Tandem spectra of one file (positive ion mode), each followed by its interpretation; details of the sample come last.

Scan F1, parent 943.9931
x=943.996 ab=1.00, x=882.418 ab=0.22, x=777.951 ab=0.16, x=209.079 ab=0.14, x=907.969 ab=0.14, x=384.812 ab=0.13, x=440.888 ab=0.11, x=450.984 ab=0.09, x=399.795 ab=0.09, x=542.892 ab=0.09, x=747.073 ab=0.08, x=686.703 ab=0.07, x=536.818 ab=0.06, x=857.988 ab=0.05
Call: Losses from the precursor: 2 H2O to 907.969, C3H2O3 to 857.988. Observed at 1.7 min.

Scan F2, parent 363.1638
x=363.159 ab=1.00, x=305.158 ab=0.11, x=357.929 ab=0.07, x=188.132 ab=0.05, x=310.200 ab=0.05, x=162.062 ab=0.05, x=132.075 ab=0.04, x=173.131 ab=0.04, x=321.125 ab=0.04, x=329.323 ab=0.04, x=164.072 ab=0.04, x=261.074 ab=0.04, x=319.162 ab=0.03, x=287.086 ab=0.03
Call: Tentative composition C15H24N4NaO5+. Another ion of the same compound would help confirm this. Observed at 2.2 min.
Assigned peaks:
  m/z 132.075 C4H10N3O2+
  m/z 162.062 C6H9N3NaO+
  m/z 164.072 C9H10NO2+ loss of C6H14N3NaO3
  m/z 363.159 C15H24N4NaO5+ precursor

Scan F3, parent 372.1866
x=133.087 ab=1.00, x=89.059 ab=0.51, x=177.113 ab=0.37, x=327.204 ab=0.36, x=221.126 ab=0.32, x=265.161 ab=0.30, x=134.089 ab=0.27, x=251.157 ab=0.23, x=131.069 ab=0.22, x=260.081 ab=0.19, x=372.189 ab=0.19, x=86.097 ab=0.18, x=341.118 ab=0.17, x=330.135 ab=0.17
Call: By mass alone: 89.059 C4H9O2+, 86.097 C5H12N+. Observed at 2.4 min.

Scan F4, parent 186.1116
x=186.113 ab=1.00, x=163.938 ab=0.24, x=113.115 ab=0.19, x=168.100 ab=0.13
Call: Tentative composition C9H16NO3+. This scan alone may not settle the call. Observed at 2.7 min.

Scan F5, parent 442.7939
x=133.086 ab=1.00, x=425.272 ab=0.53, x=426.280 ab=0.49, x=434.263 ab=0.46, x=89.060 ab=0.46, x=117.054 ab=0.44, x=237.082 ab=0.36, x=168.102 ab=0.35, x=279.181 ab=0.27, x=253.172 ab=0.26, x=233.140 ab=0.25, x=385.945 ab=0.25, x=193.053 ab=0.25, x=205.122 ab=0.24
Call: By mass alone: 117.054 C5H9O3+, 89.060 C4H9O2+. Observed at 3.8 min.

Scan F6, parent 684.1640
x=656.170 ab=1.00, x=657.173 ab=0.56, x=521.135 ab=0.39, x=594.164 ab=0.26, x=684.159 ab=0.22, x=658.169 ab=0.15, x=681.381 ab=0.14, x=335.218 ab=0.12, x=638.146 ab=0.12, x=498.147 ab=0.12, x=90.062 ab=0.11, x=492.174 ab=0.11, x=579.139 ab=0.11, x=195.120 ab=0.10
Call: Losses from the precursor: CO to 656.170. Observed at 5.1 min.

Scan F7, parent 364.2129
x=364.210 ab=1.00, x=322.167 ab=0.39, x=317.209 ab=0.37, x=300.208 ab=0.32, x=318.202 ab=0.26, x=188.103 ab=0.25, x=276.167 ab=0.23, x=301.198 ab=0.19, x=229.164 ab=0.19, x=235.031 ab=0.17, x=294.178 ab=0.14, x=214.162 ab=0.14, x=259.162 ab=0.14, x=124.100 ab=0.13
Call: Losses from the precursor: C3H6 to 322.167. Observed at 5.7 min.

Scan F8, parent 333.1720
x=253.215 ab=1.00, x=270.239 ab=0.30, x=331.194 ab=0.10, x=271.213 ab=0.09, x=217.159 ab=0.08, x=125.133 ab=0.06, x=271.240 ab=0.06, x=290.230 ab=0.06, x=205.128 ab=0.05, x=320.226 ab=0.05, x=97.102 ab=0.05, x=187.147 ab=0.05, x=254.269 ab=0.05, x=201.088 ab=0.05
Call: Losses from the precursor: SO3 to 253.215. By mass alone: 125.133 C9H17+. Observed at 5.8 min.

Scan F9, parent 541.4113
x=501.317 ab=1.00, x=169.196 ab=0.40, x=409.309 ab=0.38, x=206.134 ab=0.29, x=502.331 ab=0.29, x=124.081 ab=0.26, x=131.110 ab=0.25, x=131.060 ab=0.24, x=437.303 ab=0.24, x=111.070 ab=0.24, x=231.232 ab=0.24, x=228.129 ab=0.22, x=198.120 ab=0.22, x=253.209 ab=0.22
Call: By mass alone: 169.196 C12H25+. Observed at 5.9 min.

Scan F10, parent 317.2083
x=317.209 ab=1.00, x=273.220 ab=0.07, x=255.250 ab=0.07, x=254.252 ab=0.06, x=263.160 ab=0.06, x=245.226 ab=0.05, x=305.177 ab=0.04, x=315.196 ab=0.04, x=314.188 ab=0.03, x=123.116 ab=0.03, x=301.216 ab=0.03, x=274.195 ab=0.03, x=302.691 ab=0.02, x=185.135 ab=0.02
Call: Tentative composition C20H29O3+. This scan alone may not settle the call. Observed at 6.1 min.

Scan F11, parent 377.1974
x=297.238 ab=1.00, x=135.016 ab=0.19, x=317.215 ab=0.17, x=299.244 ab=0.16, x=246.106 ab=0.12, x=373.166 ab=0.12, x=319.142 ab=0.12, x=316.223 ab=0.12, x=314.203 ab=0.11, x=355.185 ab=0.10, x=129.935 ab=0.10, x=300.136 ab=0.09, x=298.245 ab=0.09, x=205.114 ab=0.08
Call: [M+Na]+ of C16H34O6S; probably 2-(2-dodecoxyethoxy)ethyl hydrogen sulfate, CCCCCCCCCCCCOCCOCCOS(=O)(=O)O or a near isomer. Another ion of the same compound would help confirm this. Observed at 6.1 min.
Assigned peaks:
  m/z 297.238 C16H34NaO3+ loss of SO3

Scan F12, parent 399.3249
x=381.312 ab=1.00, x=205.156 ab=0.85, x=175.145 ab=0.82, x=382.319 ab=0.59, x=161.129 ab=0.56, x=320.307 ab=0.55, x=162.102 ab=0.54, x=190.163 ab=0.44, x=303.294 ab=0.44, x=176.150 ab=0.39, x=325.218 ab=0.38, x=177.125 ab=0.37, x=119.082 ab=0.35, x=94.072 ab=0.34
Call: Losses from the precursor: H2O to 381.312. Formula candidates: C22H43N2O4+, score 0.46. Observed at 6.9 min.

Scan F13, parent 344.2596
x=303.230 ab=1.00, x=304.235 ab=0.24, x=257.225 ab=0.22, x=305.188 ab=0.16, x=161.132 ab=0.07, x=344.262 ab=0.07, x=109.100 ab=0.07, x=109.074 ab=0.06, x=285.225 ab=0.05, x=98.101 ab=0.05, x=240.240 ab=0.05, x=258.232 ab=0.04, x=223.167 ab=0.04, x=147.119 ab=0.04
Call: Tentative composition C22H34NO2+. Observed at 7.0 min.
Assigned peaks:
  m/z 109.100 C8H13+
  m/z 161.132 C12H17+ loss of C10H17NO2
  m/z 223.167 C14H23O2+ loss of C8H11N
  m/z 257.225 C19H29+ loss of C3H5NO2
  m/z 303.230 C20H31O2+ loss of C2H3N
  m/z 344.262 C22H34NO2+ precursor

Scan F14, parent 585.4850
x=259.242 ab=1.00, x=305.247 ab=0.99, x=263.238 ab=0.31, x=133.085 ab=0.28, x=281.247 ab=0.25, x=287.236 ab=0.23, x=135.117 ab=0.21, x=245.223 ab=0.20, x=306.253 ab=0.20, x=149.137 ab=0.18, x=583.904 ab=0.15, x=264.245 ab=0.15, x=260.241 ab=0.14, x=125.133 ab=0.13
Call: By mass alone: 125.133 C9H17+. Observed at 7.4 min.

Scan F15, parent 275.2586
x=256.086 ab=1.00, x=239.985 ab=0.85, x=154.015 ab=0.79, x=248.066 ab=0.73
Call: The ion is C16H35O3+. Another ion of the same compound would help confirm this. Observed at 7.7 min.

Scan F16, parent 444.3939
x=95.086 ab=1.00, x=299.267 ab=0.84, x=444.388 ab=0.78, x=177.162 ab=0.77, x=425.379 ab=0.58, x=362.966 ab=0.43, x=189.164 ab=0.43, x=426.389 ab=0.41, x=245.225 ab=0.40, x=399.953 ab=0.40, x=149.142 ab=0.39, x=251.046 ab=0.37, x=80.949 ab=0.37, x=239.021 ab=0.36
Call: By mass alone: 95.086 C7H11+. Observed at 8.2 min.

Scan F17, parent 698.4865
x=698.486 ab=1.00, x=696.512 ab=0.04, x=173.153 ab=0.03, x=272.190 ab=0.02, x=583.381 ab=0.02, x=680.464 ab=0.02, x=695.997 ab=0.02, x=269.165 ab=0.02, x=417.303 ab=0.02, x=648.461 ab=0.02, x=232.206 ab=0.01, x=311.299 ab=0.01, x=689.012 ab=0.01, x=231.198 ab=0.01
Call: Tentative composition C42H69NO5P+. Another ion of the same compound would help confirm this. Observed at 9.4 min.

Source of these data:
Sample origin: Homo sapiens
Instrument: maXis
Preparation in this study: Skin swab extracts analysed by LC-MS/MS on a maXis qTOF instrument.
Material: skin swab extract
Dataset: skin swabs
